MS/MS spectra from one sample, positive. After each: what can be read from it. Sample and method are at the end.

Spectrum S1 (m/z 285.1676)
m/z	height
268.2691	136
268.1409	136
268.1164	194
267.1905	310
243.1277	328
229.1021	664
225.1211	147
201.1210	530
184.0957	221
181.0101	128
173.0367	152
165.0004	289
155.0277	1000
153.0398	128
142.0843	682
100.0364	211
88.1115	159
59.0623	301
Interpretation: Precursor loses NH3 to 268.1409. Small ions: 88.1115 C5H14N+. Formula: undetermined. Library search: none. Eluted at 20 s.

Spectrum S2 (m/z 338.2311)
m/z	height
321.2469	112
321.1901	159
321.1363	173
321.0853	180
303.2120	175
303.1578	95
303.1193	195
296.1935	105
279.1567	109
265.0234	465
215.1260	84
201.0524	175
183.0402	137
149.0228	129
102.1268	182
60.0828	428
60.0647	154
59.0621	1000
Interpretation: Precursor loses C3H9N to 279.1567. Small ions: 102.1268 C6H16N+. Formula: undetermined. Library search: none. Eluted at 21 s.

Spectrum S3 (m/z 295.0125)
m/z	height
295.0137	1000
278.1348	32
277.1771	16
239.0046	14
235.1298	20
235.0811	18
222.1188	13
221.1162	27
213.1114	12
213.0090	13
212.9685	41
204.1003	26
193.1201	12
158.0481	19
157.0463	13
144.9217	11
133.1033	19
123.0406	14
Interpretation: Formula: undetermined. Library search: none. Eluted at 25 s.

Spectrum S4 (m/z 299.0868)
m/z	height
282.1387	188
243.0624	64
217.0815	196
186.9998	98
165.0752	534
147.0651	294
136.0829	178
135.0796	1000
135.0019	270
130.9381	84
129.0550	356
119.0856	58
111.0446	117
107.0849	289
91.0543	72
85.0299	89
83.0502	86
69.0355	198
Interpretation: Formula candidates: C12H15N2O7+ (score 0.66, explains 61%). Top candidate: [M+H]+ of C12H14N2O7. If C12H15N2O7+: peaks explained: 217.0815 C8H13N2O5+, 147.0651 C6H11O4+, 135.0796 C9H11O+, 129.0550 C6H9O3+, 119.0856 C9H11+, 111.0446 C6H7O2+, 107.0849 C8H11+, 91.0543 C7H7+. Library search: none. Eluted at 25 s.

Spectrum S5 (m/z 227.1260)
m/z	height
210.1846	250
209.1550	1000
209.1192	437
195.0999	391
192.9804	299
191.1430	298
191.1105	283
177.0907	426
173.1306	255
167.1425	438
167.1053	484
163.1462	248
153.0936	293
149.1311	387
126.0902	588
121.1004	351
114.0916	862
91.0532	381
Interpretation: Precursor loses CH4O to 195.0999, C2H4O2 to 167.1053. Small ions: 121.1004 C9H13+. Formula: undetermined. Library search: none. Eluted at 28 s.

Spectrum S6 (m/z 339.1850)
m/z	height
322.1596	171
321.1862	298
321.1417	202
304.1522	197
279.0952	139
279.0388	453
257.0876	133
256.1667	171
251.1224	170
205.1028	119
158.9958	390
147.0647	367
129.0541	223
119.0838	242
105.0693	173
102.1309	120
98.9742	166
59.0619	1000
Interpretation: Precursor loses NH3 to 322.1596. Small ions: 105.0693 C8H9+. Formula: undetermined. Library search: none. Eluted at 28 s.

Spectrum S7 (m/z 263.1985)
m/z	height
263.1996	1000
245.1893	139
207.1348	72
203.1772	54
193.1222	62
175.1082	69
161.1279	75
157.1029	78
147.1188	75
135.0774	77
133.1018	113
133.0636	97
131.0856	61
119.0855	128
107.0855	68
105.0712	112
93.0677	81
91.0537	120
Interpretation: Tentative composition C17H27O2+. This scan alone may not settle the call. Eluted at 32 s.

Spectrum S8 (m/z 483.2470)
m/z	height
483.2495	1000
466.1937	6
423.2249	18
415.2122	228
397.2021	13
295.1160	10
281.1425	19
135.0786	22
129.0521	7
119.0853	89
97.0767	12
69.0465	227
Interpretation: Small ions: 119.0853 C9H11+, 97.0767 C5H9N2+. Formula: undetermined. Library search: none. Eluted at 33 s.

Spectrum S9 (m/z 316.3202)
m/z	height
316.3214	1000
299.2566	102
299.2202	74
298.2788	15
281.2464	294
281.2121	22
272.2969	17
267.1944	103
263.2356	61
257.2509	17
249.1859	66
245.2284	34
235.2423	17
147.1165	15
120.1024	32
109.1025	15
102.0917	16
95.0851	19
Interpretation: Small ions: 120.1024 C5H14NO2+, 102.0917 C5H12NO+, 95.0851 C7H11+. Formula: undetermined. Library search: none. Eluted at 50 s.

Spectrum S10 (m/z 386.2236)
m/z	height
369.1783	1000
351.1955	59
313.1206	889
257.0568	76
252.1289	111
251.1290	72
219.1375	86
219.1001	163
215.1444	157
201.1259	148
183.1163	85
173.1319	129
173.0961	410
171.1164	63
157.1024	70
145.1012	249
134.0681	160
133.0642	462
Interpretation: Small ions: 173.1319 C13H17+, 171.1164 C13H15+, 145.1012 C11H13+. Formula: undetermined. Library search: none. Eluted at 56 s.

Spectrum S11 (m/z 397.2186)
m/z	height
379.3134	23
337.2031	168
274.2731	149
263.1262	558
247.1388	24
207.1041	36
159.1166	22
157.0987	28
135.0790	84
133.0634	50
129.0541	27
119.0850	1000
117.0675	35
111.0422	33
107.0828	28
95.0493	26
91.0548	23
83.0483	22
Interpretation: Small ions: 119.0850 C9H11+. Formula candidates: C19H34NaO7+ (score 0.10, explains 76%). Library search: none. Eluted at 58 s.

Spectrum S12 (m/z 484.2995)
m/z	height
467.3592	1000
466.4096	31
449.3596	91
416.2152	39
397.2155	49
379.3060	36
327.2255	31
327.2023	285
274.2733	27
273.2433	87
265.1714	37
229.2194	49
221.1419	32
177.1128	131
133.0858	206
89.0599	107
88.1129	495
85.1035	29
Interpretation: Small ions: 89.0599 C4H9O2+, 88.1129 C5H14N+. Formula: undetermined. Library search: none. Eluted at 69 s.

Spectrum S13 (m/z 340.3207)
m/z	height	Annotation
340.3210	1000	C21H42NO2+ (precursor)
323.2915	19
323.2164	22
323.1830	14
323.1534	22
322.2254	31
305.2403	47
281.2464	688	C18H33O2+ (loss of C3H9N)
219.2161	17
199.1658	17
149.1321	20
145.1023	21
133.0641	17
102.0936	17
Interpretation: Ion formula C21H42NO2+; adduct and structure open. This scan alone may not settle the call. Confidence 0.90. Eluted at 78 s.

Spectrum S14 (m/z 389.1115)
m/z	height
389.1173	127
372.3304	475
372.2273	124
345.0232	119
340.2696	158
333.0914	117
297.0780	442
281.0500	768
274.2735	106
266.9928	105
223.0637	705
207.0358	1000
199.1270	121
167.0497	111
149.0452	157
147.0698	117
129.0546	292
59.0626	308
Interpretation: Reads as siloxane background ion. Confidence 0.95. Eluted at 79 s.

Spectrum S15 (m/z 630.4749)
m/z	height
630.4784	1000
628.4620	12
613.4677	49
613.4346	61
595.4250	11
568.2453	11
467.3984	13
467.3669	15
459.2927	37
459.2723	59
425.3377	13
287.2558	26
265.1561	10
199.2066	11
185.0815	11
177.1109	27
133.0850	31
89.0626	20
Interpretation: Tentative composition C31H68NO11+. This scan alone may not settle the call. Eluted at 79 s.

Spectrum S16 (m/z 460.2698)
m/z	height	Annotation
460.2687	731	C26H38NO6+ (precursor)
425.3279	58
425.2289	179	C26H33O5+ (loss of H2O + NH3)
419.1861	49
415.2140	297
387.1953	83
383.1906	41
331.1257	62
309.1697	366	C17H25O5+
291.1619	101
249.1111	1000	C14H17O4+
233.1179	75	C14H17O3+
231.1022	85	C14H15O3+
177.1241	69
141.0895	49
135.0785	100
133.0636	622	C9H9O+
119.0844	174	C9H11+
Interpretation: Likely formula C26H34O6 ([M+NH4]+, ion C26H38NO6+). Confidence 0.80. Eluted at 81 s.

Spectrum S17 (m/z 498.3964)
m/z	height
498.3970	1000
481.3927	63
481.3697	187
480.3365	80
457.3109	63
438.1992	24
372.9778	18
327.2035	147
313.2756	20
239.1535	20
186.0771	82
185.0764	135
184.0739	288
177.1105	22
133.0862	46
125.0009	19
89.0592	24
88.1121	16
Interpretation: Precursor loses NH3 to 481.3697. Small ions: 133.0862 C6H13O3+, 89.0592 C4H9O2+, 88.1121 C5H14N+. Possible markers: 133.0862 (polyethylene glycol unit). Formula: undetermined. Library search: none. Eluted at 84 s.

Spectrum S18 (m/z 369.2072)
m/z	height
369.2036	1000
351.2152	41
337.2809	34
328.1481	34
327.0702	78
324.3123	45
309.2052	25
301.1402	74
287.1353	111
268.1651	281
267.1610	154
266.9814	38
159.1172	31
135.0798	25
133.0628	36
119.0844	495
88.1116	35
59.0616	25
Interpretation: Small ions: 159.1172 C12H15+, 88.1116 C5H14N+. Formula: undetermined. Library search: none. Eluted at 86 s.

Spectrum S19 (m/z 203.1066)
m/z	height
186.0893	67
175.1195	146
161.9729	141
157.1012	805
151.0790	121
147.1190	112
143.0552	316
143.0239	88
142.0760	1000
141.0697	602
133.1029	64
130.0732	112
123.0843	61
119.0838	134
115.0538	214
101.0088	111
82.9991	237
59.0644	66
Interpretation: Precursor loses CH2O2 to 157.1012. Small ions: 157.1012 C12H13+, 141.0697 C11H9+, 115.0538 C9H7+. Formula: undetermined. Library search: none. Eluted at 88 s.

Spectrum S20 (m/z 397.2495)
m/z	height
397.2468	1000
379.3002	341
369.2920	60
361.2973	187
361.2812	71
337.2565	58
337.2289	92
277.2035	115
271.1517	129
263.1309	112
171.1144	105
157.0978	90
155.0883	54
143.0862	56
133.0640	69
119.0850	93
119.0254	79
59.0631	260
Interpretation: Precursor loses C2H4O2 to 337.2289. Small ions: 143.0862 C11H11+, 119.0850 C9H11+. Formula: undetermined. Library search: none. Eluted at 96 s.

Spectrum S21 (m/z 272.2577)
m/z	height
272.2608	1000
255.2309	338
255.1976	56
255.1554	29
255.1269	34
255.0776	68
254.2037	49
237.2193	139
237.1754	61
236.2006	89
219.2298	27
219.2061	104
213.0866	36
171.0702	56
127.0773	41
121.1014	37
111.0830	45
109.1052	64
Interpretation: Precursor loses NH3 to 255.2309, H2O + NH3 to 237.2193. Formula: undetermined. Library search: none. Eluted at 98 s.

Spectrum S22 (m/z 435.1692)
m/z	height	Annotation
435.1688	1000	C19H33O7P2+ (precursor)
417.3179	11
417.1566	17	C19H31O6P2+ (loss of H2O)
379.1104	101
375.1831	68
343.1917	9
229.0013	404	C5H11O6P2+
228.2784	13
215.0831	16
198.9904	13
183.0407	170
165.0303	112	C5H10O4P+
159.0191	20	C6H8O3P+
147.0194	27	C5H8O3P+
135.0189	9
129.0085	8
117.0111	48
82.9894	13
Interpretation: Likely formula C19H32O7P2 ([M+H]+, ion C19H33O7P2+). Confidence 0.80. Eluted at 104 s.
Ranked candidates for C19H32O7P2 [M+H]+: CC(C)(C)c1ccc(OP2OCC(CO)(COP(O)O)CO2)c(C(C)(C)C)c1 (in silico) 18%; other 82%

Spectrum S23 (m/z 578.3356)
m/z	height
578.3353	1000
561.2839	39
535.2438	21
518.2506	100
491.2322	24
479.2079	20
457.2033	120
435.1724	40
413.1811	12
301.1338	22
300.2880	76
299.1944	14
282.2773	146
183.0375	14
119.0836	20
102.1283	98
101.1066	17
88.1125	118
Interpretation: Small ions: 102.1283 C6H16N+, 101.1066 C5H13N2+, 88.1125 C5H14N+. Formula: undetermined. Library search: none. Eluted at 105 s.

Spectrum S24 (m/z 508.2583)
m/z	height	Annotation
508.2659	125
491.2332	754	C23H41O7P2+ (loss of NH3)
435.1705	1000	C19H33O7P2+ (loss of C4H11N)
379.1079	95	C15H25O7P2+
367.2841	85	C22H39O4+
285.0621	23
229.0011	521	C5H11O6P2+
207.1736	36
183.0398	126
165.0299	47	C5H10O4P+
151.1105	40
147.0189	23
Interpretation: Tentative composition C23H44NO7P2+. Confidence 0.57. Eluted at 107 s.

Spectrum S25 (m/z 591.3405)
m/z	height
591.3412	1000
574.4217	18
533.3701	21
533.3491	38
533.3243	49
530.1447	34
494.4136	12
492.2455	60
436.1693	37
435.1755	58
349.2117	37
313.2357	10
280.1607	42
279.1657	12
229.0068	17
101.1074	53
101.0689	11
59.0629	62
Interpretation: Small ions: 101.1074 C5H13N2+. Formula: undetermined. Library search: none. Eluted at 107 s.

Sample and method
Method: QTOF positive mode
Run type: pooled QC
Data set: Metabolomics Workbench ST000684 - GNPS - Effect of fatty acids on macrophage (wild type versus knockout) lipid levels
